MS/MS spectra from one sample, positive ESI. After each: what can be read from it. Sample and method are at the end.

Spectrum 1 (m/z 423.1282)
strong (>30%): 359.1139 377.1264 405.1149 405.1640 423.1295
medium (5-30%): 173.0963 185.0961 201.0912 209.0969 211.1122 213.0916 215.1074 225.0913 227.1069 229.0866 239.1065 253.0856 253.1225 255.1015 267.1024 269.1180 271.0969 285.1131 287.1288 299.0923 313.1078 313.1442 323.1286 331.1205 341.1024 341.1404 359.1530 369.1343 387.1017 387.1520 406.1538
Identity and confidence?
Likely metal adduct ion. Estimated probability 0.65. Elutes at 255 s.

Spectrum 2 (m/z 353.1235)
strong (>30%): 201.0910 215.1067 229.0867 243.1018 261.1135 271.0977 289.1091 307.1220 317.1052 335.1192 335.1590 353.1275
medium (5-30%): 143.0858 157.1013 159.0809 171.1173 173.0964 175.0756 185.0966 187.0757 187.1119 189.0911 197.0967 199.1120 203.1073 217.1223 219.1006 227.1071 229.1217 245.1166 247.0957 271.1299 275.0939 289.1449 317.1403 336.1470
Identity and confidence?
By mass alone: 157.1013 C12H13+, 143.0858 C11H11+. Elutes at 256 s.

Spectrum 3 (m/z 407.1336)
strong (>30%): 349.1843 389.1230 [C20H21O8+ loss of H2O] 407.1361 [precursor]
medium (5-30%): 83.0495 [C5H7O+] 109.0650 [C7H9O+] 145.1016 [C11H13+] 187.0763 [C12H11O2+] 199.1122 [C14H15O+] 209.0967 [C15H13O+] 211.1123 [C15H15O+] 213.0918 [C14H13O2+] 227.1068 [C15H15O2+] 239.1073 [C16H15O2+] 241.0857 [C15H13O3+] 243.1022 [C15H15O3+] 253.1231 [C17H17O2+] 255.1017 [C16H15O3+] 269.1172 [C17H17O3+] 273.1125 [C16H17O4+] 281.1174 [C18H17O3+] 283.1319 297.1135 [C18H17O4+] 297.1497 299.1287 [C18H19O4+] 301.1090 315.1254 319.1198 325.1107 343.1195 343.1574 345.1363 361.1284 [C19H21O7+ loss of CH2O2] 371.1106 371.1543 389.1691 390.1615
Which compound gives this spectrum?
Tentative composition C20H23O9+. This scan alone may not settle the call. Estimated probability 0.85. Elutes at 256 s.

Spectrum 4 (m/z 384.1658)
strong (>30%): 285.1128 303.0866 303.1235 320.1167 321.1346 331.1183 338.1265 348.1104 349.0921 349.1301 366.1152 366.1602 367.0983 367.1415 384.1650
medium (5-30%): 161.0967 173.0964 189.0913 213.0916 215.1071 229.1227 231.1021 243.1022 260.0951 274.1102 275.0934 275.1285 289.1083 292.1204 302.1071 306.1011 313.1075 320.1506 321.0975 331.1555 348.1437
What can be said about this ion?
Ion formula C18H26NO8+; adduct and structure open. Elutes at 256 s.

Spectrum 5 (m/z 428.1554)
strong (>30%): 283.0975 [C17H15O4+] 301.1071 [C17H17O5+] 319.1186 [C17H19O6+] 329.1031 [C18H17O6+ loss of CH9NO4] 329.1390 347.1130 [C18H19O7+ loss of CH7NO3] 347.1508 365.1245 [C18H21O8+ loss of CH5NO2] 375.1044 375.1526 [C16H25NO9+•] 393.1146 393.1570 411.1244
medium (5-30%): 211.1123 [C15H15O+] 215.1070 [C14H15O2+] 227.1074 [C15H15O2+] 229.1232 [C15H17O2+] 239.1071 [C16H15O2+] 241.1229 [C16H17O2+] 255.1023 [C16H15O3+] 257.1183 [C16H17O3+] 259.0971 [C15H15O4+] 273.1126 [C16H17O4+] 283.1327 [C18H19O3+] 285.1136 287.0919 [C16H15O5+] 287.1277 [C17H19O4+] 301.1429 [C18H21O4+] 311.1295 315.0870 [C17H15O6+] 346.1324 357.0971 [C19H17O7+ loss of H9NO3] 357.1337 364.1446 392.1390 410.1441 [C19H24NO9+ loss of H2O]
What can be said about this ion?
Ion formula C19H26NO10+; adduct and structure open. Estimated probability 0.99. Elutes at 256 s.

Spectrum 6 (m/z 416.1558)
strong (>30%): 289.1074 [C16H17O5+] 317.1023 [C17H17O6+ loss of CH9NO4] 317.1395 335.1131 [C17H19O7+ loss of CH7NO3] 353.1241 [C17H21O8+ loss of CH5NO2] 363.1061 363.1463 381.1157 381.1565 399.1266
medium (5-30%): 109.0650 [C7H9O+] 163.0761 [C10H11O2+] 215.1069 [C14H15O2+] 217.0867 [C13H13O3+] 227.1071 [C15H15O2+] 229.0872 229.1235 [C15H17O2+] 231.1020 [C14H15O3+] 243.1020 [C15H15O3+] 245.1178 [C15H17O3+] 257.0807 [C15H13O4+] 261.1127 [C15H17O4+] 271.0971 [C16H15O4+] 271.1337 [C17H19O3+] 273.1126 [C16H17O4+] 275.0914 [C15H15O5+] 289.1436 [C17H21O4+] 299.0918 [C17H15O5+] 299.1283 303.0869 [C16H15O6+] 307.1165 321.0973 [C16H17O7+ loss of C2H9NO3] 335.1498 345.0972 [C18H17O7+ loss of H9NO3] 345.1303 398.1398
What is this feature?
Ion C18H26NO10+, likely [M+NH4]+ of C18H22O10; structure open. Estimated probability 0.99. Elutes at 257 s.

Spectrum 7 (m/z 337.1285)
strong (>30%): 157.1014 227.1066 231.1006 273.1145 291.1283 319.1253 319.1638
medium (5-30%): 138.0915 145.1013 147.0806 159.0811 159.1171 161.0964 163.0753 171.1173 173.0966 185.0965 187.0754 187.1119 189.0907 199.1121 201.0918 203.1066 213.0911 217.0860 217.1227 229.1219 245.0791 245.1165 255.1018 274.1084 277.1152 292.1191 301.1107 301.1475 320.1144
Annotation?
Precursor loses C6H8O6 to 161.0964. By mass alone: 171.1173 C13H15+, 159.1171 C12H15+, 157.1014 C12H13+, 145.1013 C11H13+, 138.0915 C8H12NO+. Elutes at 258 s.

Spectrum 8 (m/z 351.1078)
strong (>30%): 259.0959 [C15H15O4+ loss of C2H4O4] 287.1297 305.1044 305.1442 333.1004 333.1413 351.1088 [precursor]
medium (5-30%): 109.0652 [C7H9O+] 143.0860 [C11H11+] 145.1012 [C11H13+] 157.1015 [C12H13+] 171.1171 [C13H15+] 173.0967 [C12H13O+] 185.0965 [C13H13O+] 187.1116 [C13H15O+] 189.0912 [C12H13O2+] 199.1124 [C14H15O+] 201.0906 [C13H13O2+] 203.1065 [C13H15O2+] 213.0911 [C14H13O2+] 215.1064 [C14H15O2+] 217.0857 [C13H13O3+] 217.1216 227.1075 [C15H15O2+] 231.1015 [C14H15O3+] 241.0859 [C15H13O3+] 241.1231 243.1016 [C15H15O3+] 245.1154 259.1318 269.1173 273.1148 287.0931 315.0892 315.1253 334.1298
Which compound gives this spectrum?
Tentative composition C17H19O8+. May be an in-source fragment. Estimated probability 0.87. Elutes at 258 s.

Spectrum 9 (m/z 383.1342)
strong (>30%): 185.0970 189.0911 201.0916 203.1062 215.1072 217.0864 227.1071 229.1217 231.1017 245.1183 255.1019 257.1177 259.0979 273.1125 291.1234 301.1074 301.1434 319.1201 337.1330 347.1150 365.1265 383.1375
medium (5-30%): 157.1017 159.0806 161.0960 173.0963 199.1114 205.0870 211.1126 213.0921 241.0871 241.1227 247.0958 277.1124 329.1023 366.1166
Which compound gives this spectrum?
Precursor loses 3 H2O to 329.1023. By mass alone: 157.1017 C12H13+. Elutes at 259 s.

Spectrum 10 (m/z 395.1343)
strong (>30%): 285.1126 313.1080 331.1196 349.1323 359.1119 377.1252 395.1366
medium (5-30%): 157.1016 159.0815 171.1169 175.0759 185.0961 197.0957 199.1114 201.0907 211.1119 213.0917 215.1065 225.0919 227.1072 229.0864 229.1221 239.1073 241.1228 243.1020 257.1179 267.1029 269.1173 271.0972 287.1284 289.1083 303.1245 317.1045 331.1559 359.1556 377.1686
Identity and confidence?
By mass alone: 171.1169 C13H15+, 157.1016 C12H13+. Elutes at 259 s.

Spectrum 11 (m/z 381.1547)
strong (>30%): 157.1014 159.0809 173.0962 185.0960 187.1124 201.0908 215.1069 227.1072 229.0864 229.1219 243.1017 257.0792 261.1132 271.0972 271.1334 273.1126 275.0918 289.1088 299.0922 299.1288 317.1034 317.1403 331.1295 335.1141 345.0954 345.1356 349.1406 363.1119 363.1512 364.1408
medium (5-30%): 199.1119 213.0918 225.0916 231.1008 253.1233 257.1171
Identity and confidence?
Precursor loses C2H6O to 335.1141, C6H12O6 to 201.0908. By mass alone: 157.1014 C12H13+. Elutes at 260 s.

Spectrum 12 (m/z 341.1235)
strong (>30%): 161.0966 [C11H13O+] 173.0967 [C12H13O+] 187.1128 [C13H15O+] 189.0911 [C12H13O2+] 203.1066 [C13H15O2+] 217.0863 [C13H13O3+] 231.1019 [C14H15O3+] 235.0954 249.1112 259.0974 [C15H15O4+ loss of CH6O4] 277.1084 295.1177 [C15H19O6+ loss of CH2O2] 305.1036 323.1172 341.1265 [precursor]
medium (5-30%): 109.0651 [C7H9O+] 119.0857 [C9H11+] 133.1013 [C10H13+] 145.1010 [C11H13+] 147.0807 [C10H11O+] 151.0754 [C9H11O2+] 157.1013 [C12H13+] 159.0808 [C11H11O+] 159.1170 [C12H15+] 175.0759 [C11H11O2+] 175.1121 [C12H15O+] 185.0965 [C13H13O+] 191.1064 [C12H15O2+] 205.1226 [C13H17O2+] 213.0922 [C14H13O2+] 215.1078 [C14H15O2+] 233.1165 [C14H17O3+] 245.0807 [C14H13O4+ loss of C2H8O4] 263.0893 305.1400 324.1434
Identity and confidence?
Ion C16H21O8+, likely [M+H]+ of C16H20O8; structure open. Estimated probability 0.95. Elutes at 261 s.

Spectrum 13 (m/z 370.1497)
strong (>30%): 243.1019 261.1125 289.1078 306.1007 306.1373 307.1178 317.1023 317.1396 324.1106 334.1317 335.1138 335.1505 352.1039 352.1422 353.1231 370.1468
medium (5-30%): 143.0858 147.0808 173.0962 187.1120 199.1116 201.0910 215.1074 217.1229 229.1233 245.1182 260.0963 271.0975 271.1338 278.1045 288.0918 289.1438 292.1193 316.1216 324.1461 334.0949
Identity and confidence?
Precursor loses NH3 to 353.1231, H2O + NH3 to 335.1138. By mass alone: 143.0858 C11H11+. Elutes at 261 s.

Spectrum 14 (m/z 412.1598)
strong (>30%): 285.1130 [C17H17O4+] 303.1235 [C17H19O5+] 313.1077 [C18H17O5+ loss of CH9NO4] 331.1183 [C18H19O6+ loss of CH7NO3] 349.1281 [C18H21O7+ loss of CH5NO2] 359.1133 [C19H19O7+ loss of 2 H2O + NH3] 366.1169 376.1468 377.1221 377.1685 394.1143 394.1555 395.1328 [C19H23O9+ loss of NH3] 412.1591 [precursor]
medium (5-30%): 147.0808 [C10H11O+] 185.0959 [C13H13O+] 211.1123 [C15H15O+] 215.1071 [C14H15O2+] 227.1077 [C15H15O2+] 239.1079 [C16H15O2+] 241.1226 [C16H17O2+] 257.1181 [C16H17O3+] 271.0960 [C16H15O4+] 287.1270 313.1440 330.1007 330.1379 331.0803 331.1549 341.1016 [C19H17O6+ loss of H9NO3] 341.1387 348.1113 348.1479 359.1505 376.1066 395.1749
Identity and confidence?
Ion C19H26NO9+, likely [M+NH4]+ of C19H22O9; structure open. Estimated probability 0.93. Elutes at 261 s.

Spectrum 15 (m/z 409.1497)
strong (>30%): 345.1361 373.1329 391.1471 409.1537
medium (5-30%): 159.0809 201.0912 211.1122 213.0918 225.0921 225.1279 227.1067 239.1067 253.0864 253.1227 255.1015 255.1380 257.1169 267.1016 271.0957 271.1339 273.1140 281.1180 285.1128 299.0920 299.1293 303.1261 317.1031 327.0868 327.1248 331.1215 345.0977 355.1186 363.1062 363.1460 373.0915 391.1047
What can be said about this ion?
Precursor loses 3 H2O to 355.1186. Elutes at 263 s.

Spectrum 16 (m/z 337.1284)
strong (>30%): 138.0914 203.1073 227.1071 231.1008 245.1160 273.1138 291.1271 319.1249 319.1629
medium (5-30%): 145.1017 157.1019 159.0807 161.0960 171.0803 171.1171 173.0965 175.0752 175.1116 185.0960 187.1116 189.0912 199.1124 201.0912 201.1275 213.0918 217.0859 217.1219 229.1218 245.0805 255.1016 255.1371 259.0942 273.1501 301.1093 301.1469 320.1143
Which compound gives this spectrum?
Precursor loses C6H10O5 to 175.0752, C6H8O6 to 161.0960. By mass alone: 171.1171 C13H15+, 157.1019 C12H13+, 145.1017 C11H13+, 138.0914 C8H12NO+. Elutes at 265 s.

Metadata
Source given for the study: environmental samples
MS platform: Q Exactive
Preparation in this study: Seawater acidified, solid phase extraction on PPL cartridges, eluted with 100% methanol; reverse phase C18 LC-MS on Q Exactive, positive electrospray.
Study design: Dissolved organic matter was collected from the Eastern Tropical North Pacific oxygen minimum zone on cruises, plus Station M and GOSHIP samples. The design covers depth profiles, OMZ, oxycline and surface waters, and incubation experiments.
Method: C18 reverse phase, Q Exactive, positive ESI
Extract: solid phase extraction (PPL), methanol
Material: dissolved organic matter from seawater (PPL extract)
Project: Lab ETNP 2017 and 2018
Accession: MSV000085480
